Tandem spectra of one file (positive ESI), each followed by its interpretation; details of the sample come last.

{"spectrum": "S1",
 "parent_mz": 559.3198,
 "data": [[559.318,100.0,"C23H43N8O8+ precursor"],[211.120,32.7,"C11H17NO3+•"],[341.193,27.3],[324.165,13.9],[472.291,11.8],[185.094,11.1,"C11H11N3+•"],[426.284,10.9],[358.204,9.9,"C10H28N7O7+"],[541.322,7.4],[219.134,6.8],[359.197,6.0],[157.099,5.7],[112.088,5.6],[299.172,5.1],[225.172,5.0],[212.123,4.8],[307.176,4.7],[454.288,4.7]]}
Annotation: Ion C23H43N8O8+, likely [M+H]+ of C23H42N8O8; structure open. Confidence 0.70. Retention 2.4 min.

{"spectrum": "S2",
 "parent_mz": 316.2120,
 "data": [[102.091,100.0,"C5H12NO+"],[123.117,49.7,"C9H15+"],[316.212,24.3,"C16H30NO5+ precursor"],[81.070,17.7,"C6H9+"],[115.039,17.6,"C5H7O3+"],[128.104,11.1],[136.063,10.5],[184.170,8.9,"C11H22NO+"],[84.079,8.6],[103.096,6.3],[95.085,5.6,"C7H11+"],[105.037,4.1],[272.857,4.1]]}
Annotation: Ion C16H30NO5+, likely [M+H]+ of C16H29NO5; structure open. Confidence 0.90. Retention 2.4 min.
Chance of each structure for C16H29NO5 [M+H]+: COC(=O)CCC(=O)OCCN1C(C)(C)CC(O)CC1(C)C: 0.11; CC1(C)CC(OC(=O)CCCC(=O)O)CC(C)(C)N1CCO (in silico): 0.03; COC(=O)CCC(=O)OC1CC(C)(C)N(CCO)C(C)(C)C1 (in silico): 0.03; something else: 0.83

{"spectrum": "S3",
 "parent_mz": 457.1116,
 "data": [[243.087,100.0],[359.134,69.4,"C17H19N4O5+ loss of H3PO4"],[439.103,44.3],[341.123,18.6],[457.111,18.2,"C17H22N4O9P+ precursor"],[172.086,15.3,"C10H10N3+"],[414.106,15.2,"C16H21N3O8P+ loss of HNCO"],[244.087,13.4],[396.095,12.8,"C16H19N3O7P+ loss of CH3NO2"],[360.138,11.7],[440.102,11.7],[377.146,11.1,"C17H21N4O6+ loss of HPO3"],[421.089,9.9,"C17H18N4O7P+ loss of 2 H2O"],[216.077,9.4],[117.054,9.1,"C5H9O3+"],[198.063,8.7,"C4H13N3O4P+"],[99.045,7.6],[397.092,6.5],[415.098,6.1,"C15H20N4O8P+ loss of C2H2O"],[323.115,5.7,"C15H20N2O4P+"],[98.982,5.1],[159.091,4.5,"C10H11N2+"],[285.098,4.5],[218.089,4.4]]}
Annotation: Likely flavin mononucleotide, Cc1cc2nc3c(O)nc(=O)nc-3n(CC(O)C(O)C(O)COP(=O)(O)O)c2cc1C (C17H21N4O9P, [M+H]+). Likely class: Pteridines and derivatives. Confidence 0.85. Retention 2.5 min.
Chance of each structure for C17H21N4O9P [M+H]+: flavin mononucleotide, Cc1cc2nc3c(O)nc(=O)nc-3n(CC(O)C(O)C(O)COP(=O)(O)O)c2cc1C: 0.85; Cc1cc2nc3c(=O)[nH]c(=O)nc-3n(CC(O)C(OP(=O)(O)O)C(O)CO)c2cc1C: 0.03; something else: 0.12

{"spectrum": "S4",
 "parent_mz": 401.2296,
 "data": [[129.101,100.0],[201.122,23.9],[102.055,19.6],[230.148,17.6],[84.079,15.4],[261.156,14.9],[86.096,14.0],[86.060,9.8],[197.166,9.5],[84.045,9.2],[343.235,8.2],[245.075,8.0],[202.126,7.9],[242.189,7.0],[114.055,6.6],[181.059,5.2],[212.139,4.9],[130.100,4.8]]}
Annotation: Fragments with one fitting formula: 114.055 C5H8NO2+, 102.055 C4H8NO2+, 86.096 C5H12N+, 86.060 C4H8NO+, 84.045 C4H6NO+. Formula: undetermined. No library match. Retention 2.7 min.

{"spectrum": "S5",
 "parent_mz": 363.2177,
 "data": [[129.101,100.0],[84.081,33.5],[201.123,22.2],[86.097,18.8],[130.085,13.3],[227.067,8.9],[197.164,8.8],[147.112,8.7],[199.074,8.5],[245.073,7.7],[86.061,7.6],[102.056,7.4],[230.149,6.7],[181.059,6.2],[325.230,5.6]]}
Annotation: Fragments with one fitting formula: 147.112 C6H15N2O2+, 84.081 C5H10N+. Commonly read as 84.081 (lysine or pipecolate immonium), though other structures fit. Formula: undetermined. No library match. Retention 2.7 min.

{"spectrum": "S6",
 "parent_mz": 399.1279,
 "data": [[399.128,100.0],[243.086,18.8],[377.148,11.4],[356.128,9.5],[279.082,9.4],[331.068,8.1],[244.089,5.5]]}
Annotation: [M+Na]+ of C17H20N4O6; best candidate, uncertain: Riboflavin, Cc1cc2nc3c(=O)[nH]c(=O)nc-3n(CC(O)C(O)C(O)CO)c2cc1C. Retention 2.8 min.

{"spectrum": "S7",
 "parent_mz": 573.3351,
 "data": [[573.335,100.0,"C24H45N8O8+ precursor"],[211.119,29.8,"C9H15N4O2+"],[185.092,10.5,"C8H13N2O3+"],[341.191,8.2],[115.087,7.1,"C5H11N2O+"],[372.219,5.6,"C11H30N7O7+"],[324.163,4.7],[313.196,4.3],[112.088,4.1],[342.197,4.0],[186.124,3.6],[157.098,3.4],[426.281,3.4],[233.148,3.1,"C10H21N2O4+"],[212.125,3.0],[437.249,2.7,"C20H33N6O5+"],[86.098,2.5],[225.171,2.5],[202.121,2.4,"C13H16NO+"],[324.199,2.3,"C10H26N7O5+"],[409.250,2.0,"C14H33N8O6+"],[113.069,2.0],[555.318,1.9]]}
Annotation: Ion C24H45N8O8+, likely [M+H]+ of C24H44N8O8; structure open. Confidence 0.74. Retention 2.8 min.

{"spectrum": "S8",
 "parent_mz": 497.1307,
 "data": [[130.049,100.0,"C5H8NO3+"],[148.038,61.3,"C8H6NO2+"],[172.059,33.7,"C7H10NO4+"],[275.069,32.1],[247.076,25.0,"C5H15N2O9+"],[179.049,18.8,"C13H7O+"],[189.032,16.1],[162.025,11.4,"C8H6N2S+•"],[142.031,11.3,"C6H8NOS+"],[229.063,10.8],[170.026,8.1,"C7H8NO2S+"],[173.061,6.5],[76.022,6.4,"C2H6NS+"],[282.089,6.3,"C12H16N3O3S+"],[257.060,5.9],[245.059,5.2],[332.089,5.1,"C12H18N3O6S+"],[149.042,5.0],[179.078,4.6],[233.060,4.4]]}
Annotation: Ion C20H25N4O9S+, likely [M+H]+ of C20H24N4O9S; structure open. Confidence 0.81. Retention 2.9 min.
Chance of each structure for C20H24N4O9S [M+H]+: CC(=O)NC(CCC(=O)NC(CSC(=O)c1ccccc1NC=O)C(=O)NCC(=O)O)C(=O)O (in silico): 0.10; something else: 0.90

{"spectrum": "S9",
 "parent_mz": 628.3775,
 "data": [[628.379,100.0,"C27H50N9O8+ precursor"],[242.112,36.1,"C10H16N3O4+"],[214.119,10.2,"C9H16N3O3+"],[175.116,9.7],[625.039,8.4],[355.202,8.1,"C10H27N8O6+"],[158.090,6.1],[171.077,5.3,"C10H9N3+•"]]}
Annotation: Tentative composition C27H50N9O8+. Confidence 0.53. Retention 3.0 min.

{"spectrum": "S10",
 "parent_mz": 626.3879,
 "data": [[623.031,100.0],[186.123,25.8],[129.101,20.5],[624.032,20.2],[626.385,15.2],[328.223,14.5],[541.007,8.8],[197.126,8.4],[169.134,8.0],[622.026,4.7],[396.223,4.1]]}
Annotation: Ion C29H52N7O8+, likely [M+H]+ of C29H51N7O8; structure open. Some main peaks are unassigned, so the spectrum may be mixed. Retention 3.1 min.

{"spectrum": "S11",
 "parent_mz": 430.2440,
 "data": [[216.123,100.0,"C10H18NO4+"],[159.064,34.6,"C7H11O4+"],[115.037,16.4],[123.117,15.2,"C9H15+"],[217.128,10.1],[430.244,8.7,"C21H36NO8+ precursor"],[242.138,4.6,"C12H20NO4+"],[102.091,4.1,"C5H12NO+"]]}
Annotation: Likely COC(=O)CCC(=O)OCCN1C(C)(C)CC(OC(=O)CCC(=O)OC)CC1(C)C (C21H35NO8, [M+H]+). Confidence 0.78. Retention 3.4 min.
Chance of each structure for C21H35NO8 [M+H]+: COC(=O)CCC(=O)OCCN1C(C)(C)CC(OC(=O)CCC(=O)OC)CC1(C)C: 0.78; something else: 0.22

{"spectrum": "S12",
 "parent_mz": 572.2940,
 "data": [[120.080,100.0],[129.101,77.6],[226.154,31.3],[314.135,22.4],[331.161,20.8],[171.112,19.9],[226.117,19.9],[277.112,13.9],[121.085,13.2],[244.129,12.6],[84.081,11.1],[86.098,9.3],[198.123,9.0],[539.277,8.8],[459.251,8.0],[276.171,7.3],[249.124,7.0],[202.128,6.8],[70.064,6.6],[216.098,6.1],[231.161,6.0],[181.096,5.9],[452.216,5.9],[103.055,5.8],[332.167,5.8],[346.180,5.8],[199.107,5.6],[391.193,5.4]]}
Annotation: Fragments with one fitting formula: 120.080 C8H10N+, 84.081 C5H10N+. Commonly read as 120.080 (phenylalanine immonium), though other structures fit. Formula: undetermined. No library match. Retention 3.7 min.

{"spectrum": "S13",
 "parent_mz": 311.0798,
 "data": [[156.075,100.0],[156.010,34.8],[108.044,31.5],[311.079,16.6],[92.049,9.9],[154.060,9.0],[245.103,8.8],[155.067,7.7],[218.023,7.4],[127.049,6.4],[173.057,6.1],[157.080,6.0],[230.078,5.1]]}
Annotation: Likely Sulfadimethoxine, COc1cc(NS(=O)(=O)c2ccc(N)cc2)nc(OC)n1 (C12H14N4O4S, [M+H]+). Some main peaks are unassigned, so the spectrum may be mixed. Retention 3.9 min.

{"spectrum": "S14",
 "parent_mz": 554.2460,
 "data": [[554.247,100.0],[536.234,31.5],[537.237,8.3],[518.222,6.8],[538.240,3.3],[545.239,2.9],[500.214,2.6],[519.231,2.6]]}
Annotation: Mass differences fit H2O to 536.234, 2 H2O to 518.222. Formula: undetermined. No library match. Retention 4.1 min.

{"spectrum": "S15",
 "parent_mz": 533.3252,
 "data": [[126.021,100.0,"C2H8NO3S+"],[337.252,57.6],[148.003,49.4],[462.265,45.6,"C26H40NO4S+ loss of H9NO3"],[480.278,40.9,"C26H42NO5S+ loss of 2 H2O + NH3"],[355.263,39.1],[481.280,19.1],[319.243,18.8],[463.272,18.8,"C23H43O7S+ loss of C3H6N2"],[161.132,18.1,"C12H17+"],[502.257,15.0],[518.223,14.5],[159.117,14.0,"C12H15+"],[520.266,12.9],[395.253,11.1,"C21H35N2O5+"],[413.264,9.5,"C21H37N2O6+"],[223.147,9.4],[147.116,9.2,"C11H15+"],[320.244,9.1],[482.284,8.9],[309.260,8.3,"C20H37S+"],[160.118,7.5],[338.252,7.1],[281.184,6.7,"C15H25N2O3+"],[175.148,6.6,"C13H19+"],[484.244,5.9],[128.018,5.7,"CH6NO6+"],[145.098,5.7]]}
Annotation: [M+NH4]+ of C26H45NO7S; probably taurohyocholic acid, CC(CCC(=O)NCCS(=O)(=O)O)C1CCC2C3C(O)C(O)C4CC(O)CCC4(C)C3CCC12C or a near isomer. Confidence 0.79. Retention 4.1 min.
Chance of each structure for C26H45NO7S [M+NH4]+: taurohyocholic acid, CC(CCC(=O)NCCS(=O)(=O)O)C1CCC2C3C(O)C(O)C4CC(O)CCC4(C)C3CCC12C: 0.18; CC(CCC(=O)NCCS(=O)(=O)O)C1CCC2C3(O)CCC4CC(O)CCC4(C)C3CC(O)C12C: 0.06; something else: 0.76

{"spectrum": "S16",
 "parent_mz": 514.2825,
 "data": [[335.236,100.0,"C24H31O+"],[353.246,38.4,"C24H33O2+"],[460.251,37.0,"C26H38NO4S+ loss of 3 H2O"],[478.261,33.4,"C26H40NO5S+ loss of 2 H2O"],[317.226,25.5,"C24H29+"],[336.240,24.8],[227.142,23.5,"C16H19O+"],[126.021,19.9,"C2H8NO3S+"],[253.158,15.7,"C18H21O+"],[461.253,11.2],[496.269,10.3,"C26H42NO6S+ loss of H2O"],[354.250,10.0],[479.267,8.8],[199.145,8.1],[208.062,7.9,"C7H14NO4S+"],[235.146,7.6],[225.162,7.1,"C17H21+"],[209.132,7.0,"C16H17+"],[352.158,6.8,"C18H26NO4S+"],[211.146,6.4,"C16H19+"],[223.149,5.8],[318.229,5.8],[371.260,5.7,"C21H39O3S+"],[307.240,5.5,"C23H31+"],[185.132,5.2,"C14H17+"],[183.116,5.2,"C14H15+"],[197.132,4.9,"C15H17+"],[337.245,4.3]]}
Annotation: Likely 7-oxo-taurodeoxycholate, CC(CCC(=O)NCCS(=O)(=O)O)C1CCC2C3C(=O)CC4CC(O)CCC4(C)C3CC(O)C12C (C26H43NO7S, [M+H]+). Likely class: Steroids and steroid derivatives. Confidence 0.70. Retention 4.1 min.
Chance of each structure for C26H43NO7S [M+H]+: 7-oxo-taurodeoxycholate, CC(CCC(=O)NCCS(=O)(=O)O)C1CCC2C3C(=O)CC4CC(O)CCC4(C)C3CC(O)C12C: 0.70; something else: 0.30

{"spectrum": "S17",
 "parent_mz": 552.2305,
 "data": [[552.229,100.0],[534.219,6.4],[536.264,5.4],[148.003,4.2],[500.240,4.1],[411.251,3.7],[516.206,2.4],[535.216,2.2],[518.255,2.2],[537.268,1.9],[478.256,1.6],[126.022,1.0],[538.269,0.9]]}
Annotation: Mass differences fit H2O to 534.219, 2 H2O to 516.206. Formula: undetermined. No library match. Retention 4.1 min.

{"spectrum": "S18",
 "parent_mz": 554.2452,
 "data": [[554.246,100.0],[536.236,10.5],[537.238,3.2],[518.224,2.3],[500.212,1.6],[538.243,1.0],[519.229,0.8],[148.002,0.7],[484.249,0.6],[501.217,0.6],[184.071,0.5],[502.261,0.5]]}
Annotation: Mass differences fit 2 H2O to 518.224, 3 H2O to 500.212. Formula: undetermined. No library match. Retention 4.4 min.

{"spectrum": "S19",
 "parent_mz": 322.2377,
 "data": [[322.237,100.0,"C19H32NO3+ precursor"],[290.210,41.8,"C18H28NO2+ loss of CH4O"],[291.214,9.0],[262.215,5.7,"C17H28NO+ loss of C2H4O2"],[179.130,4.9,"C11H17NO+•"],[122.060,4.6,"C7H8NO+"],[136.077,3.9],[180.133,2.9],[123.065,1.9],[192.134,1.8]]}
Annotation: Tentatively methyl 12-(5-hydroxy-6-methyl-2-pyridinyl)dodecanoate, COC(=O)CCCCCCCCCCCc1ccc(O)c(C)n1 or a related isomer (C19H31NO3, [M+H]+). Confidence 0.51. Retention 4.8 min.
Chance of each structure for C19H31NO3 [M+H]+: methyl 12-(5-hydroxy-6-methyl-2-pyridinyl)dodecanoate, COC(=O)CCCCCCCCCCCc1ccc(O)c(C)n1: 0.27; something else: 0.73

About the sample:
Source: Mus musculus
Mass spectrometer: impact
Run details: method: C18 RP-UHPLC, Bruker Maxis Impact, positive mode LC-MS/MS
